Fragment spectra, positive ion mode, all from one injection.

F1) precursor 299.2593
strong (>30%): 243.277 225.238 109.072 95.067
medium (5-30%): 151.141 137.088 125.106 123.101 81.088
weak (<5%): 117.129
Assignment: Composition C18H35O3+; not identified further. A better scan would help confirm this. Some main peaks are unassigned, so the spectrum may be mixed. Retention 1372 s.

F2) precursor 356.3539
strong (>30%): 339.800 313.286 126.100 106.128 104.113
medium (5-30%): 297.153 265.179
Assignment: Best ion formula, uncertain: C22H46NO2+. Some main peaks are unassigned, so the spectrum may be mixed. Retention 1375 s.

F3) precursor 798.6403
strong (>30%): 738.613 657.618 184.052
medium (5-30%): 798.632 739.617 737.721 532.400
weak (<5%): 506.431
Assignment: Composition C46H89NO7P+; not identified further. A better scan would help confirm this. Retention 1375 s.

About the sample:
Organism or sample type: Homo sapiens
Mass spectrometer: LTQ Orbitrap Velos
Sample metadata: time: 48 h; material: cells; treatment: viral protein NSP13 plasmid; strain: HEK293T
Title: A global lipid map reveals host dependency factors conserved across SARS-CoV-2 variants
Keywords: SARS-CoV-2, coronavirus, COVID-19, lipidomics, triacylglycerol, lipid droplets
Repository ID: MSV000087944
